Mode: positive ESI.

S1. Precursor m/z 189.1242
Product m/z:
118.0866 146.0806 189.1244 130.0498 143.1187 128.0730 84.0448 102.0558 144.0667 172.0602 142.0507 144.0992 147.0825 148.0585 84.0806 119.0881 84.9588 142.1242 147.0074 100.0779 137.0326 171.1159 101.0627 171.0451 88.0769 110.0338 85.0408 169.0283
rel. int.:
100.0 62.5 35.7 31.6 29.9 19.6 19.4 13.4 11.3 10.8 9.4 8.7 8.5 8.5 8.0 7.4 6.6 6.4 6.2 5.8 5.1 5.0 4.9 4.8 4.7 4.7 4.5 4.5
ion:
[C5H12NO2+] [C6H12NO3+] [precursor] [C5H8NO3+] [C7H15N2O+] - [C4H6NO+] [C4H8NO2+] [C6H10NO3+] - - - - - [C5H10N+] - - - - - - - - - [C4H10NO+] - [C3H5N2O+] -
Call: Likely formula C8H16N2O3 ([M+H]+, ion C8H17N2O3+). (p = 0.82). Observed at 0.5 min.
Ranked candidates for C8H16N2O3 [M+H]+: 7% 2-(3-aminopropanoylamino)-3-methylbutanoic acid, CC(C)C(NC(=O)CCN)C(=O)O | 5% Ala-Val, CC(N)C(=O)NC(C(=O)O)C(C)C | 88% other

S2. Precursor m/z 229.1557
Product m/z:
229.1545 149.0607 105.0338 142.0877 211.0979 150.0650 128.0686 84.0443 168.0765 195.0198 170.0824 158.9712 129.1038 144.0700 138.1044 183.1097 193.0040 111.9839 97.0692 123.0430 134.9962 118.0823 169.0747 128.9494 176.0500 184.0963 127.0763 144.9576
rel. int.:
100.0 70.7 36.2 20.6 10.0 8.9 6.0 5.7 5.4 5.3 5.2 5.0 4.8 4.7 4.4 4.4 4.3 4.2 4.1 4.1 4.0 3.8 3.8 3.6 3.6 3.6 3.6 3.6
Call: Tentative composition C11H21N2O3+. Another ion of the same compound would help confirm this. Observed at 0.7 min.

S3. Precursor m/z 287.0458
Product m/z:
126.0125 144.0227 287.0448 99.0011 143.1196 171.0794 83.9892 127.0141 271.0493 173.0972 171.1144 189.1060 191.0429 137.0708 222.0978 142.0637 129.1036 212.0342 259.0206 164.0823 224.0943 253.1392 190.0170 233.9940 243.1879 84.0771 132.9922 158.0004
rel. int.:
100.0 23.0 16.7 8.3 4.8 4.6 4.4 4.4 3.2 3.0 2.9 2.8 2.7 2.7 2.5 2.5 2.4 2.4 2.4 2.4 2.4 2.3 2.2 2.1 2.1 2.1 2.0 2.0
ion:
[C4H4N3S+] [C4H6N3OS+] [precursor] [C3H3N2S+] - - - - - - - - - - - - - - - - - - - - - - - -
Call: Tentative composition C9H11N4O5S+. (p = 0.55). Observed at 0.7 min.

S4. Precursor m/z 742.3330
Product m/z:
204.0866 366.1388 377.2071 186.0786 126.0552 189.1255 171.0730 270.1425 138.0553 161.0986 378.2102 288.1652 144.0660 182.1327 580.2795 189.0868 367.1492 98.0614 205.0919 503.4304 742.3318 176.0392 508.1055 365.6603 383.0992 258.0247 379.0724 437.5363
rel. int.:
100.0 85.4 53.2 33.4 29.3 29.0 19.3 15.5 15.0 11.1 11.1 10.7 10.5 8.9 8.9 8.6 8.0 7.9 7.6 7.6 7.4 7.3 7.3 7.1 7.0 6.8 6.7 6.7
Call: Small ions: 144.0660 C6H10NO3+, 138.0553 C7H8NO2+, 126.0552 C6H8NO2+. Observed at 1.0 min.

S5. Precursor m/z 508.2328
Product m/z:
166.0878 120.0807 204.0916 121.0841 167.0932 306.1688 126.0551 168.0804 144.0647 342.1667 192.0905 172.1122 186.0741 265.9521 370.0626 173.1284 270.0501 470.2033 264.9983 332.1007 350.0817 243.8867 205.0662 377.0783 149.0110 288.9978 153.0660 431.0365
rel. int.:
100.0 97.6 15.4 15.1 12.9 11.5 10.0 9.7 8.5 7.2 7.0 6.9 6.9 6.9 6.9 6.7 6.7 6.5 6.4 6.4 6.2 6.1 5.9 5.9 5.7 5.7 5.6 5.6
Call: Small ions: 172.1122 C12H14N+, 153.0660 C7H9N2O2+, 126.0551 C6H8NO2+, 120.0807 C8H10N+. Observed at 1.1 min.

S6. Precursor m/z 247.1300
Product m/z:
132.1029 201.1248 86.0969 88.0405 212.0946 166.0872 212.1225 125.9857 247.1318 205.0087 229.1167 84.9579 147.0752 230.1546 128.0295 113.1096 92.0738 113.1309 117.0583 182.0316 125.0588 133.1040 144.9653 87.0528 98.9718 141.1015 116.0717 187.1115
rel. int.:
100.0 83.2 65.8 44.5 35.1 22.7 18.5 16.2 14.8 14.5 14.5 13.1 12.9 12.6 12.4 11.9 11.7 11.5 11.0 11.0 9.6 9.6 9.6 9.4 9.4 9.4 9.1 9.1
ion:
[C6H14NO2+] [C9H17N2O3+] [C5H12N+] [C3H6NO2+] - [C9H12NO2+] - - [precursor] - - - - - - - - - [C8H7N+•] - - - - - - - [C5H10NO2+] -
Call: Likely formula C10H18N2O5 ([M+H]+, ion C10H19N2O5+). Likely class: Carboxylic acids and derivatives. (p = 0.81). Observed at 1.5 min.
Ranked candidates for C10H18N2O5 [M+H]+: 15% aspartylleucine, CC(C)CC(NC(=O)C(N)CC(=O)O)C(=O)O | 6% Asp-Ile, CCC(C)C(NC(=O)C(N)CC(=O)O)C(=O)O | 79% other

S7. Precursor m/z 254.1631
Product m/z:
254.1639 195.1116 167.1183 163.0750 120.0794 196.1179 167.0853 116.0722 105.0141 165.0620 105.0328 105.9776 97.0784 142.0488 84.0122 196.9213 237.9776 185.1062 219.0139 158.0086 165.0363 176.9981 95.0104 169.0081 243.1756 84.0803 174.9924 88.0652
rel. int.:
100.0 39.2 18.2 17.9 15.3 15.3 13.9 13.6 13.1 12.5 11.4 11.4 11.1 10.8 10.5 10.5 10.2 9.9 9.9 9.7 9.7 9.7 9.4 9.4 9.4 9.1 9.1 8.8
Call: Small ions: 167.1183 C9H15N2O+. Observed at 1.5 min.

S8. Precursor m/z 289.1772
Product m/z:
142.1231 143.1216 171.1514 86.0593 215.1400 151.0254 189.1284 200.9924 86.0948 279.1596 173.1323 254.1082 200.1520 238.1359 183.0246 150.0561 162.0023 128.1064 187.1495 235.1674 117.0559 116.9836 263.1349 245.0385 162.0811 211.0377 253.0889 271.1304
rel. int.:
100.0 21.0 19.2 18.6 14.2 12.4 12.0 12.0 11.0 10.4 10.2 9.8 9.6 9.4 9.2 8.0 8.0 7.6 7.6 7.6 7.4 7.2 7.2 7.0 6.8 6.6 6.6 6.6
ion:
[C8H16NO+] - - [C4H8NO+] [C10H19N2O3+] - - - - - - - - - - [C8H8NO2+] - [C7H14NO+] - - [C5H9O3+] - - - - - - -
Call: Tentative composition C13H25N2O5+. A better scan would help confirm this. (p = 0.79). Observed at 1.6 min.

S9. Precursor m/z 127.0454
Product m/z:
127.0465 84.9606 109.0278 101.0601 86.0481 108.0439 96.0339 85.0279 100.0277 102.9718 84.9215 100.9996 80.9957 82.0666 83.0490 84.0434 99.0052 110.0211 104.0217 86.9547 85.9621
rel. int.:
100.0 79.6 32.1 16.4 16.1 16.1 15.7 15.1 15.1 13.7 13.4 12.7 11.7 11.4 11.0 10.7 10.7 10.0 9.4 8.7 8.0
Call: Unknown. Observed at 1.7 min.

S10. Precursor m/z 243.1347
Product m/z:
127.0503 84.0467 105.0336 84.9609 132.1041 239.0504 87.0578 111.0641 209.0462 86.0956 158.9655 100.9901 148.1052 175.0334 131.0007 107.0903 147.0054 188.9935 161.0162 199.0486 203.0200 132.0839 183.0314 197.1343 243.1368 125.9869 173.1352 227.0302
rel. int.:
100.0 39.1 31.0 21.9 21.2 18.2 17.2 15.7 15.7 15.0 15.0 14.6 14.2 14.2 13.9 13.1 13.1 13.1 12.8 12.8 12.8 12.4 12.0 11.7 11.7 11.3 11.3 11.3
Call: Tentative composition C11H19N2O4+. Some main peaks are unassigned, so the spectrum may be mixed. Observed at 1.7 min.

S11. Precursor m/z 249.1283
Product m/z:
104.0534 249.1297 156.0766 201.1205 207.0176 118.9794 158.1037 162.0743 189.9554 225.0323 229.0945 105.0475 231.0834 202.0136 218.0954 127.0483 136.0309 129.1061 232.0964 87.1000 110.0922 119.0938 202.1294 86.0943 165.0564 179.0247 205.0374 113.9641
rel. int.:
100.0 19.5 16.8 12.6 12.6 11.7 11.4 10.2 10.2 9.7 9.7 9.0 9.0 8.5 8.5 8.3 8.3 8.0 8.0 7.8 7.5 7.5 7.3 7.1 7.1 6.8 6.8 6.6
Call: Unassigned. Observed at 2.1 min.

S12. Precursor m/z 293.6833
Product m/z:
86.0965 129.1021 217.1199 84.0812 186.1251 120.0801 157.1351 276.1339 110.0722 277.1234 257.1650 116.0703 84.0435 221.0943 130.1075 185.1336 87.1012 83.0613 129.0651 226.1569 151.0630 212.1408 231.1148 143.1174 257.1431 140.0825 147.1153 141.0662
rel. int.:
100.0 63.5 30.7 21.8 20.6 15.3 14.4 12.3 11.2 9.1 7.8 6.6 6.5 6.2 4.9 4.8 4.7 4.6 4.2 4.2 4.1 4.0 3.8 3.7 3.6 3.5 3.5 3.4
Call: Small ions: 86.0965 C5H12N+, 84.0812 C5H10N+. Observed at 2.5 min.

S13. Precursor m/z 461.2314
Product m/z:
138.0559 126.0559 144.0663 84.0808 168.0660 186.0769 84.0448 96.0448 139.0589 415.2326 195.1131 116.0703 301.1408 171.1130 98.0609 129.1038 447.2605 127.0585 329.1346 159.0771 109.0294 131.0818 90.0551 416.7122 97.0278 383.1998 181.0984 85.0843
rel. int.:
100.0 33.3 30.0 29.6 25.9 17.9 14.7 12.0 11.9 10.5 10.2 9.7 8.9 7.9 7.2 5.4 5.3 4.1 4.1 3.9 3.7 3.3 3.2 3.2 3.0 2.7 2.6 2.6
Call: Small ions: 171.1130 C8H15N2O2+, 168.0660 C8H10NO3+, 144.0663 C6H10NO3+, 138.0559 C7H8NO2+, 116.0703 C5H10NO2+, 98.0609 C5H8NO+, 96.0448 C5H6NO+, 84.0808 C5H10N+, 84.0448 C4H6NO+. Observed at 2.5 min.

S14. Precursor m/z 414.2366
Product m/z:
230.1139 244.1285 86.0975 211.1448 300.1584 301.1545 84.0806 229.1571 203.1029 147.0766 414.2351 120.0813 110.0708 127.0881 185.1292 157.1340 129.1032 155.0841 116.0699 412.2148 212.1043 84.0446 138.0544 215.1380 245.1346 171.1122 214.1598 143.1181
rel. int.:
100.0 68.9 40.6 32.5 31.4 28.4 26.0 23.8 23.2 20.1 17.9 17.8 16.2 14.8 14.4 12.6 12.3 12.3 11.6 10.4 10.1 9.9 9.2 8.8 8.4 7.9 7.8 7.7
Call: Small ions: 157.1340 C8H17N2O+, 147.0766 C5H11N2O3+, 143.1181 C7H15N2O+, 120.0813 C8H10N+, 84.0806 C5H10N+, 84.0446 C4H6NO+. Observed at 2.6 min.

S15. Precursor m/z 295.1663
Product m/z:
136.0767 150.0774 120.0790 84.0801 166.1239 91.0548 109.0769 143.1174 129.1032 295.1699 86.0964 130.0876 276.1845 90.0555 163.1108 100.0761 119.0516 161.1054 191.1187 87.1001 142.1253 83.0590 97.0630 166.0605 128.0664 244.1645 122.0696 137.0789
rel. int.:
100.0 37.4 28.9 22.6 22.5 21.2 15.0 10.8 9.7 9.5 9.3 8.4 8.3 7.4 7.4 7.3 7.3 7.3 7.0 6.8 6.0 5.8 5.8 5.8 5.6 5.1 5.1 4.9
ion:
[C8H10NO+] [C5H12NO4+] - [C5H10N+] [C10H16NO+] [C7H7+] [C6H9N2+] [C7H15N2O+] [C6H13N2O+] - [C5H12N+] - - [C3H8NO2+] - [C5H10NO+] - - [C11H15N2O+] - - - - - - - - -
Call: [M+H]+ of C15H22N2O4; a weak lead is H-Tyr-Leu-OH, CC(C)CC(NC(=O)C(N)Cc1ccc(O)cc1)C(=O)O or something close to it. Likely class: Carboxylic acids and derivatives. (p = 0.66). Observed at 2.7 min.

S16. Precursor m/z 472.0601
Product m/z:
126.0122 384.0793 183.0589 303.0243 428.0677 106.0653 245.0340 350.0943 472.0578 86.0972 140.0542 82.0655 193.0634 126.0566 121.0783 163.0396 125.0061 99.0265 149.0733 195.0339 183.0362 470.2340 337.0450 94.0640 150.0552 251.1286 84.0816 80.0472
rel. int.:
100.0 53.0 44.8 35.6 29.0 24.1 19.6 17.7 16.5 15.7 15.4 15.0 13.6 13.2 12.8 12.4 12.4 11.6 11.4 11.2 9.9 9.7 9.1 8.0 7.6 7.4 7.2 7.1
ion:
[C4H4N3S+] [C14H18N5O4S2+] [C8H11N2OS+] - - [C7H8N+] - - [precursor] [C5H12N+] - [C5H8N+] - - - [C9H7O3+] [C6H5OS+] [C5H7S+] - [C7H7N4OS+] - - - - [C8H8NO2+] - [C5H10N+] -
Call: Likely formula C16H17N5O8S2 ([M+H]+, ion C16H18N5O8S2+). (p = 0.90). Observed at 2.8 min.
Ranked candidates for C16H17N5O8S2 [M+H]+: 10% CC=C1CSC(C(NC(=O)C(=NOCC(=O)O)c2csc(N)n2)C(=O)O)N=C1C(=O)O | 3% CC1OC(=O)C2=C1CSC(C(NC(=O)C(=NOCC(=O)O)c1csc(N)n1)C(=O)O)N2 | 87% other

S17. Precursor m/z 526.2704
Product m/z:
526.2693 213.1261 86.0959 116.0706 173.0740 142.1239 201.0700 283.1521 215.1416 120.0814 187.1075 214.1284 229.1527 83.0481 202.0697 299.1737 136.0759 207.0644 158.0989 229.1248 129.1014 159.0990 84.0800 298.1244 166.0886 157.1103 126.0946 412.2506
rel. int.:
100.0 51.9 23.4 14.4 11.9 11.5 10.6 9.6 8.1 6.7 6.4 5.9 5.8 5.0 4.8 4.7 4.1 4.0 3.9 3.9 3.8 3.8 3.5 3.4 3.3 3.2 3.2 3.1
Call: Small ions: 136.0759 C8H10NO+, 120.0814 C8H10N+, 116.0706 C5H10NO2+. Observed at 2.8 min.

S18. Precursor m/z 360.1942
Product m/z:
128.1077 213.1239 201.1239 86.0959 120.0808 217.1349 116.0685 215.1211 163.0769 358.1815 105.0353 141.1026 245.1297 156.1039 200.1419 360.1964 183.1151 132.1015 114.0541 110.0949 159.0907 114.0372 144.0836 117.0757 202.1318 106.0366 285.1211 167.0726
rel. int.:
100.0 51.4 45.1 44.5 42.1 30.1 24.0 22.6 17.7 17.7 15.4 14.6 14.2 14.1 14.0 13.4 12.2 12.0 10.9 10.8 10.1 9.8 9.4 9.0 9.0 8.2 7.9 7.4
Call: Small ions: 141.1026 C7H13N2O+, 128.1077 C7H14NO+, 120.0808 C8H10N+. Observed at 2.8 min.

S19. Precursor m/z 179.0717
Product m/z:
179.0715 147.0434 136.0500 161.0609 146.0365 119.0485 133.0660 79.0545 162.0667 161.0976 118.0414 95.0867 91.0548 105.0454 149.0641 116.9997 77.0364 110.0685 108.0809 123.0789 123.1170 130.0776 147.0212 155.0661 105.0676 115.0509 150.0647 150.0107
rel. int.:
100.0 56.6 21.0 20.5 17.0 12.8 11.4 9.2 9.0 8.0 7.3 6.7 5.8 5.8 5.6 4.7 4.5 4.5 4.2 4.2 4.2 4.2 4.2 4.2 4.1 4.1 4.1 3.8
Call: Ion formula C10H11O3+; adduct and structure open. A better scan would help confirm this. Observed at 3.0 min.

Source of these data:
Sample origin: Homo sapiens
Instrument: maXis
Study design: Fecal metabolomics of infants, comparing those who responded to rotavirus vaccine with those who did not. Stool extracts were profiled by untargeted LC-MS/MS alongside blanks and pooled QC samples.
Extract: 90% ethanol
Material: stool
Treatment: antibiotic use: <6 months
Cesarean delivery: No
Clinical group: rotavirus vaccine non-responder
Study: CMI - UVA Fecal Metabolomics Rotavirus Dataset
